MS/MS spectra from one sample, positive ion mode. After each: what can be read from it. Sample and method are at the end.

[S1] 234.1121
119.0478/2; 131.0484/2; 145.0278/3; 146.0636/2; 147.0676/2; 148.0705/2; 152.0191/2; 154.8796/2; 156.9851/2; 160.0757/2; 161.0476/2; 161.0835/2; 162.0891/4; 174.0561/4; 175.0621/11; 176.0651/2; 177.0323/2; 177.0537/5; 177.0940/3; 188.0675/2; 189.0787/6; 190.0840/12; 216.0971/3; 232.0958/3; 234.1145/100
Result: C13H16NO3+; most likely C13H15NO3 as [M+H]+. No structure assigned. Class: Quinolines and derivatives. Elutes at 1.5 min.
Structure candidates for C13H15NO3 [M+H]+, most likely first: 6-hydroxy-2-[(2S)-2-hydroxypropyl]-1-methylquinolin-4-one, CC(O)Cc1cc(=O)c2cc(O)ccc2n1C: 0.29; none of these: 0.71
Peaks: m/z 234.1145 C13H16NO3+ precursor; m/z 177.0537 C10H9O3+ loss of C3H7N; m/z 174.0561 C10H8NO2+ loss of C3H8O; m/z 160.0757 C10H10NO+ loss of C3H6O2; m/z 145.0278 C9H5O2+ loss of C4H11NO; m/z 131.0484 C9H7O+; m/z 119.0478 C8H7O+

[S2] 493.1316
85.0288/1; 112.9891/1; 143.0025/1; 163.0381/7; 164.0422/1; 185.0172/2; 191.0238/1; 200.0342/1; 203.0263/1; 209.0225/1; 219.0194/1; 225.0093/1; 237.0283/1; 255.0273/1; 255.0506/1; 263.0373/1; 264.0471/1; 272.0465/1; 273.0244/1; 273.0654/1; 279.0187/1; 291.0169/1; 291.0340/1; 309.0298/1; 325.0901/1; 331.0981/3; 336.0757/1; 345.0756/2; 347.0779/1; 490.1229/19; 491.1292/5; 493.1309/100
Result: Composition C21H26NaO12+; not identified further. Elutes at 1.5 min.

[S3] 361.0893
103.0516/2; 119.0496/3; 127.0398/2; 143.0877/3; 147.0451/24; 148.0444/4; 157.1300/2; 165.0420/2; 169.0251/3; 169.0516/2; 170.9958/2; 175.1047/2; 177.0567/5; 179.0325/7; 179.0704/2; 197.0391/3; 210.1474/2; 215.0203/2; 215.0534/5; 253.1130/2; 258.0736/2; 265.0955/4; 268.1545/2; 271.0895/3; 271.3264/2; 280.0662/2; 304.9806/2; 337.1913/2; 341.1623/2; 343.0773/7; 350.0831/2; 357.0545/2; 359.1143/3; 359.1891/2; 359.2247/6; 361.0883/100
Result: C16H18NaO8+; most likely C16H18O8 as [M+Na]+. No structure assigned. Elutes at 1.5 min.
Structure candidates for C16H18O8 [M+Na]+, most likely first: O=C(C=Cc1ccc(O)cc1)OC1CC(O)(C(=O)O)CC(O)C1O: 0.24; 4-P-Coumaroylquinic acid, O=C(C=Cc1ccc(O)cc1)OC1C(O)CC(O)(C(=O)O)CC1O: 0.04; O=C(C=Cc1cccc(O)c1)OC1CC(O)(C(=O)O)CC(O)C1O (in silico): 0.03; none of these: 0.69
Peaks: m/z 361.0883 C16H18NaO8+ precursor; m/z 343.0773 C16H16NaO7+ loss of H2O; m/z 215.0203 C8H7O7+; m/z 179.0704 C10H11O3+; m/z 169.0251 C9H6NaO2+; m/z 147.0451 C9H7O2+; m/z 127.0398 C6H7O3+; m/z 119.0496 C8H7O+

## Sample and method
Species: Citrus sinensis
Acquired on: maXis 4G
Preparation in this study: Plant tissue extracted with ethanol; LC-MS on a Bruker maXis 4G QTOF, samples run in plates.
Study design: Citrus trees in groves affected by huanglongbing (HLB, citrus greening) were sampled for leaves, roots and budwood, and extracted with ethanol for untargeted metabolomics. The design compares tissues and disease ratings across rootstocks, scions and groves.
Strain: Valencia
Material: Roots
Genotype: rootstock: Swingle
Health: Sick
Hlb disease rating: 4
Project: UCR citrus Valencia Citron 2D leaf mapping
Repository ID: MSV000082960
